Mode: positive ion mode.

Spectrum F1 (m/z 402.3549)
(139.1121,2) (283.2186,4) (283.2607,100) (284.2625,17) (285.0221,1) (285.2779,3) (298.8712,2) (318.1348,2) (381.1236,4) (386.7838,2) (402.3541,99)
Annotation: [M]+ of C23H48NO4; a weak lead is 2-hexadecanoyloxyethyl-bis(2-hydroxyethyl)-methylazanium, CCCCCCCCCCCCCCCC(=O)OCC[N+](C)(CCO)CCO or something close to it. Retention time: 377 s.
Assigned peaks: 283.2607 C18H35O2+ loss of C5H13NO2; 402.3541 C23H48NO4+ (precursor)
Possible structures (probability): 2-hexadecanoyloxyethyl-bis(2-hydroxyethyl)-methylazanium, CCCCCCCCCCCCCCCC(=O)OCC[N+](C)(CCO)CCO as [M]+ (69%); 2-[2-[2-(methylamino)ethoxy]ethoxy]ethyl hexadecanoate, CCCCCCCCCCCCCCCC(=O)OCCOCCOCCNC as [M+H]+ (3%); not listed (28%)

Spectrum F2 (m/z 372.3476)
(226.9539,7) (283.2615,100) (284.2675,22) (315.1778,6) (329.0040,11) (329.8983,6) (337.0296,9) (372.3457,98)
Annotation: Tentative composition C22H46NO3+. Retention time: 388 s.
Assigned peaks: 283.2615 C18H35O2+ loss of C4H11NO; 372.3457 C22H46NO3+ (precursor)

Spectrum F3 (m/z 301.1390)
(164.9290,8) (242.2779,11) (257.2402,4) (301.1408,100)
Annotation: Composition C16H22NaO4+; not identified further. This ion alone may not settle the call. Retention time: 380 s.

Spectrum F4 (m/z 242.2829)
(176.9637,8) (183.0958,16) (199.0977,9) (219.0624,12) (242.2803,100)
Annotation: Tentative composition C16H36N+. Retention time: 371 s.

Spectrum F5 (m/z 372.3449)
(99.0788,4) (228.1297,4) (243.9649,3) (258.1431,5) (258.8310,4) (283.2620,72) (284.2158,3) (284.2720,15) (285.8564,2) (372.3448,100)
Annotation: Tentative composition C22H46NO3+. Retention time: 387 s.
Assigned peaks: 99.0788 C6H11O+; 283.2620 C18H35O2+ loss of C4H11NO; 372.3448 C22H46NO3+ (precursor)

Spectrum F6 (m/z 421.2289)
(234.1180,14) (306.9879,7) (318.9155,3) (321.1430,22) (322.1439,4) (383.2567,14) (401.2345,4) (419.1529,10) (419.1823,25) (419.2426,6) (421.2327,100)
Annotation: Composition C18H39NaO7P+; not identified further. A better scan would help confirm this. Retention time: 369 s.

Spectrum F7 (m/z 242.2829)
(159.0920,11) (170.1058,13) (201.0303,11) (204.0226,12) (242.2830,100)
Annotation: Tentative composition C16H36N+. Retention time: 384 s.

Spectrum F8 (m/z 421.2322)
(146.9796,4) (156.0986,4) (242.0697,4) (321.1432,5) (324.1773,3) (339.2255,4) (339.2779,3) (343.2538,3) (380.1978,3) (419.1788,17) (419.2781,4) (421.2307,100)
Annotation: Composition C18H39NaO7P+; not identified further. A better scan would help confirm this. Retention time: 369 s.

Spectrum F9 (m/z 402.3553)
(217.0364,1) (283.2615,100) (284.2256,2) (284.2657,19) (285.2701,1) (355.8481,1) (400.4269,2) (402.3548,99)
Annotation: [M]+ of C23H48NO4; probably 2-hexadecanoyloxyethyl-bis(2-hydroxyethyl)-methylazanium, CCCCCCCCCCCCCCCC(=O)OCC[N+](C)(CCO)CCO or a near isomer. Retention time: 376 s.
Assigned peaks: 283.2615 C18H35O2+ loss of C5H13NO2; 402.3548 C23H48NO4+ (precursor)
Possible structures (probability): 2-hexadecanoyloxyethyl-bis(2-hydroxyethyl)-methylazanium, CCCCCCCCCCCCCCCC(=O)OCC[N+](C)(CCO)CCO as [M]+ (70%); 2-[2-[2-(methylamino)ethoxy]ethoxy]ethyl hexadecanoate, CCCCCCCCCCCCCCCC(=O)OCCOCCOCCNC as [M+H]+ (3%); not listed (27%)

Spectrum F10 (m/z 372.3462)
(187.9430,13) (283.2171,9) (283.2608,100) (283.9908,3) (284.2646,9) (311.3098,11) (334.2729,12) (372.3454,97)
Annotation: Tentative composition C22H46NO3+. Retention time: 389 s.
Assigned peaks: 283.2608 C18H35O2+ loss of C4H11NO; 372.3454 C22H46NO3+ (precursor)

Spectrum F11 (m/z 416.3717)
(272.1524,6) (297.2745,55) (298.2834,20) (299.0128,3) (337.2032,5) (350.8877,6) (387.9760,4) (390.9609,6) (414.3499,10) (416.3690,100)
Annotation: Tentative composition C24H50NO4+. Retention time: 388 s.
Assigned peaks: 297.2745 C19H37O2+ loss of C5H13NO2; 416.3690 C24H50NO4+ (precursor)

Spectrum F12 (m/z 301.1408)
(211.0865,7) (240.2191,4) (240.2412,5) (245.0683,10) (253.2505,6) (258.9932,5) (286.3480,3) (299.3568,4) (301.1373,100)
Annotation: Tentative composition C16H22NaO4+. A better scan would help confirm this. Retention time: 379 s.

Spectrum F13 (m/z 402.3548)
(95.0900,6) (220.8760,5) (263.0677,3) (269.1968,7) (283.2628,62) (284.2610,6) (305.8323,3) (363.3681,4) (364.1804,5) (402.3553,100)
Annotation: [M]+ of C23H48NO4; a weak lead is 2-hexadecanoyloxyethyl-bis(2-hydroxyethyl)-methylazanium, CCCCCCCCCCCCCCCC(=O)OCC[N+](C)(CCO)CCO or something close to it. A better scan would help confirm this. Retention time: 379 s.
Assigned peaks: 283.2628 C18H35O2+ loss of C5H13NO2; 402.3553 C23H48NO4+ (precursor)
Possible structures (probability): 2-hexadecanoyloxyethyl-bis(2-hydroxyethyl)-methylazanium, CCCCCCCCCCCCCCCC(=O)OCC[N+](C)(CCO)CCO as [M]+ (64%); 2-[2-[2-(methylamino)ethoxy]ethoxy]ethyl hexadecanoate, CCCCCCCCCCCCCCCC(=O)OCCOCCOCCNC as [M+H]+ (3%); not listed (33%)

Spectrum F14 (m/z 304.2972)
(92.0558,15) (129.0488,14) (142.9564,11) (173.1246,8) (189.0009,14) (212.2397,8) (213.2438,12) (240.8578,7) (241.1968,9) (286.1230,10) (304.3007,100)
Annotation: Tentative composition C21H38N+. A better scan would help confirm this. Retention time: 352 s.

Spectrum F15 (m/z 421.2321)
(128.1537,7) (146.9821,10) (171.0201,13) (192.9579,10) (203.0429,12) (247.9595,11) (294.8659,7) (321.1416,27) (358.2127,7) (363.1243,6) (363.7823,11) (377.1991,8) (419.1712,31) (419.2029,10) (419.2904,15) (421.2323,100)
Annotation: Tentative composition C18H39NaO7P+. Retention time: 371 s.

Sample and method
Organism: Staphylococcus aureus
Acquired on: maXis
Material: bacterial isolate extract
Extract: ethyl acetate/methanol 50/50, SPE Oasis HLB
Clinical group: atopic dermatitis
Data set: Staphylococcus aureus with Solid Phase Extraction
